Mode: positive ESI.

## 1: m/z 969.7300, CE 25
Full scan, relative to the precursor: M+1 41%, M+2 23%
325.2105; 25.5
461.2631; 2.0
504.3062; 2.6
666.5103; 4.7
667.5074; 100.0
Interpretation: Best ion formula, uncertain: C61H102KO6+. Retention time: 3.4 min.
Peak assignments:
667.5074 C41H72KO4+

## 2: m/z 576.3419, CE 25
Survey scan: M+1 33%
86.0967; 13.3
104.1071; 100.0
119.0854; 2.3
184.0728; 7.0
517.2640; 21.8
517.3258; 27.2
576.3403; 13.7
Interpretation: Tentatively the lipid LPC 19:0 (C27H56NO7P, [M+K]+). Another ion of the same compound would help confirm this. (p = 0.51). Retention time: 3.4 min.
Peak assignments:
576.3403 C27H56KNO7P+ precursor
104.1071 C5H14NO+
86.0967 C5H12N+

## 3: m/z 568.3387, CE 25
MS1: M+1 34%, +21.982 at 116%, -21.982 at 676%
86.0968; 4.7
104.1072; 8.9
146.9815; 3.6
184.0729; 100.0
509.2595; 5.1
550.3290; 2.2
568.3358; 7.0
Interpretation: Likely the lipid LPC 22:6 (C30H50NO7P, [M+H]+). (p = 0.84). Retention time: 3.4 min.
Peak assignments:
568.3358 C30H51NO7P+ precursor
184.0729 C5H15NO4P+
104.1072 C5H14NO+
86.0968 C5H12N+

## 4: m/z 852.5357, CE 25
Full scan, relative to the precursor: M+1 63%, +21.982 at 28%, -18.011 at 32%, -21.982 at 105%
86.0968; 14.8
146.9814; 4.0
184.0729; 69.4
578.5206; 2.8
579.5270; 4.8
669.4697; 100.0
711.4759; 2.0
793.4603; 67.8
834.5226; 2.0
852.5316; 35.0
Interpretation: Best ion formula, uncertain: C46H79NO11P+. Another ion of the same compound would help confirm this. (p = 0.66). Retention time: 3.5 min.
Peak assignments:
852.5316 C46H79NO11P+ precursor
669.4697 C34H70O10P+
184.0729 C5H15NO4P+
86.0968 C5H12N+

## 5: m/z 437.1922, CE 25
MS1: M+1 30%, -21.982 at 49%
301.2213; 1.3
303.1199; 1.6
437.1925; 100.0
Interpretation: The ion is C24H30NaO6+. This scan alone may not settle the call. (p = 0.94). Retention time: 3.5 min.
Structure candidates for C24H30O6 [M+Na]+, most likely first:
CCc1ccc(C2OC3COC(c4ccc(CC)cc4)OC3C(C(O)CO)O2)cc1 (0.09)
Dimethyldibenzylidene sorbitol, Cc1ccc(C2OC3COC(c4ccc(C)c(C)c4)OC3C(C(O)CO)O2)cc1C (0.06)
other (0.85)
Peak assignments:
437.1925 C24H30NaO6+ precursor
303.1199 C15H20NaO5+

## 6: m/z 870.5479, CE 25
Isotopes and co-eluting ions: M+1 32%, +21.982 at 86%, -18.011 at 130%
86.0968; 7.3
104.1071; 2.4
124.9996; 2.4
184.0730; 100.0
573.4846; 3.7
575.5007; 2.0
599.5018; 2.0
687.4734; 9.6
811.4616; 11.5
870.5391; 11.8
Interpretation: Best ion formula, uncertain: C46H81NO12P+. (p = 0.76). Retention time: 3.5 min.
Structure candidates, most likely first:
CCCCCC(O)C=CC1C(=O)CC(O)C1CCCCCCC(=O)OC(COC(=O)CCCCCCCCc1oc(CCC)c(C)c1C)COP(=O)(O)OCC[N+](C)(C)C as [M+H]+ (0.15)
CCCCCC(O)C=CC1C(=O)CC(O)C1CCCCCCC(=O)OCC(COP(=O)(O)OCC[N+](C)(C)C)OC(=O)CCCCCCCCc1oc(CCC)c(C)c1C as [M+H]+ (0.08)
CCC=CCC(C=CC1C2CC(OO2)C1CC=CCCCC(=O)OC(COC(=O)CCCCCCCC=CCCCCCCCC)COP(=O)([O-])OCC[N+](C)(C)C)OO as [M+H]+ (0.03)
other (0.74)
Peak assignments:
687.4734 C41H68O6P+
184.0730 C5H15NO4P+
86.0968 C5H12N+

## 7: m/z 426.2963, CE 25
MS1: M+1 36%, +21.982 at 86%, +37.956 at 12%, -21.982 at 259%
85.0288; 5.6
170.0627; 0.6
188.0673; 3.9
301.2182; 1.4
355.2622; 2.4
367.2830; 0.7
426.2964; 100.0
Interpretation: [M+Na]+ of C25H41NO3; probably Phe-C16:0, CCCCCCCCCCCCCCCC(=O)NC(Cc1ccccc1)C(=O)O or a near isomer. Another ion of the same compound would help confirm this. (p = 0.83). Retention time: 3.5 min.
Peak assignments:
426.2964 C25H41NNaO3+ precursor
85.0288 C4H5O2+

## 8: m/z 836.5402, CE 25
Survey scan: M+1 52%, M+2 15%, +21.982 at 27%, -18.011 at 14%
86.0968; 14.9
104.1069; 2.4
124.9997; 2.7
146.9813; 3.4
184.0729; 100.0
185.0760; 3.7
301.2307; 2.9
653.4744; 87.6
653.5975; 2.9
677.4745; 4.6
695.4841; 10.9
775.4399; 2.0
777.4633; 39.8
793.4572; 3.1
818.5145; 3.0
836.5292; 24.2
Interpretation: Tentatively CCCc1oc(CCCCCCCCC(=O)OCC(COP(=O)([O-])OCC[N+](C)(C)C)OC(=O)CCCC=CCC=CCC=CCC=CCCCCCO)c(C)c1C or a related isomer (C46H78NO10P, [M+H]+). Likely class: Glycerophospholipids. This scan alone may not settle the call. (p = 0.51). Retention time: 3.5 min.
Peak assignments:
677.4745 C36H70O9P+
653.4744 C34H70O9P+
184.0729 C5H15NO4P+
86.0968 C5H12N+

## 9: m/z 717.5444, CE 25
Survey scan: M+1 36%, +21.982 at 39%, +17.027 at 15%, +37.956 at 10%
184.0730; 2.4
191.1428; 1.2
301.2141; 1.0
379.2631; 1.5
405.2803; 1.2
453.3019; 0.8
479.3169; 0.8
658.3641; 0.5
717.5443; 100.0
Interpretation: Tentative formulas, best first: C39H79N2O5P2+, score 0.25. Retention time: 3.5 min.

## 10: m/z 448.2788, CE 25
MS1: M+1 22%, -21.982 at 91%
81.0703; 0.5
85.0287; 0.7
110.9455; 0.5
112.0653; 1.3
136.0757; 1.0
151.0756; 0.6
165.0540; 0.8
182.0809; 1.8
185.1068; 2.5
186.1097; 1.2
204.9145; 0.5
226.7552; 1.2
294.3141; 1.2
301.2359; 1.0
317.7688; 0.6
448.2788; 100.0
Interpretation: Fragments with one fitting formula: 136.0757 C8H10NO+, 85.0287 C4H5O2+, 81.0703 C6H9+. Commonly read as 136.0757 (tyrosine immonium), though other structures fit. Retention time: 3.5 min.

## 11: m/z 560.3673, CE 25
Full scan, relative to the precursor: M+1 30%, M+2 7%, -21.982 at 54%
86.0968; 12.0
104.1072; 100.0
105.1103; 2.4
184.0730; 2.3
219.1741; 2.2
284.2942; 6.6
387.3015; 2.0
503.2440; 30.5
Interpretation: Tentatively the lipid LPC 19:0 (C27H56NO7P, [M+Na]+). (p = 0.60). Retention time: 3.5 min.
Peak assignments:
284.2942 C18H38NO+
104.1072 C5H14NO+
86.0968 C5H12N+

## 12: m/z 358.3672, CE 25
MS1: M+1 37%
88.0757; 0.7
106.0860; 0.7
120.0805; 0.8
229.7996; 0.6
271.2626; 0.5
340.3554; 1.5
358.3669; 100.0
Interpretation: The ion is C22H48NO2+. Retention time: 3.5 min.

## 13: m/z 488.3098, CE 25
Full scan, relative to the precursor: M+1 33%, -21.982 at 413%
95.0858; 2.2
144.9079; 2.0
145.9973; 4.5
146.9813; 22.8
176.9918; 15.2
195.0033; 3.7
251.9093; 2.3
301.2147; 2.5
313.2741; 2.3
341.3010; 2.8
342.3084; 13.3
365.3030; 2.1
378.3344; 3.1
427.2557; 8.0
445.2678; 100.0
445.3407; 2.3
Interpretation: Tentatively the lipid LPE O-18:1 (C23H48NO6P, [M+Na]+). (p = 0.69). Retention time: 3.5 min.
Peak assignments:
445.2678 C21H43NaO6P+
176.9918 C3H7NaO5P+
146.9813 C2H5NaO4P+
145.9973 C2H6NNaO3P+

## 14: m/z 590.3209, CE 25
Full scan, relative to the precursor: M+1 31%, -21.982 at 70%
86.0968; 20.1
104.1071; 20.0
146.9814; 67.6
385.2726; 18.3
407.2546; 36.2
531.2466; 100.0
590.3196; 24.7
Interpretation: Tentatively the lipid LPC 22:6 (C30H50NO7P, [M+Na]+). (p = 0.62). Retention time: 3.5 min.
Peak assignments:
590.3196 C30H50NNaO7P+ precursor
531.2466 C27H41NaO7P+
146.9814 C2H5NaO4P+
104.1071 C5H14NO+
86.0968 C5H12N+

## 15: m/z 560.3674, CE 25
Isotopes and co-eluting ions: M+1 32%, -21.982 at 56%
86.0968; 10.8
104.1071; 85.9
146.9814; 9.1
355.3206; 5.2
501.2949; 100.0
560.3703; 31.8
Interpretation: C27H56NNaO7P+; most likely C27H56NO7P as [M+Na]+. No structure assigned. Likely class: Glycerophospholipids. (p = 0.97). Retention time: 3.5 min.
Peak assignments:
560.3703 C27H56NNaO7P+ precursor
501.2949 C24H47NaO7P+
355.3206 C22H43O3+
146.9814 C2H5NaO4P+
104.1071 C5H14NO+
86.0968 C5H12N+

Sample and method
Organism or sample type: Mus musculus
MS platform: Thermo Q Exactive Plus Orbitrap
This injection: genotype: wild type; treatment: 24 h fasting, no NAC; method: positive mode, reversed phase C18; material: liver; chromatography: Reversed phase; ACQUITY UPLC CSH C18 (100 x 2.1mm,1.7um)
Study: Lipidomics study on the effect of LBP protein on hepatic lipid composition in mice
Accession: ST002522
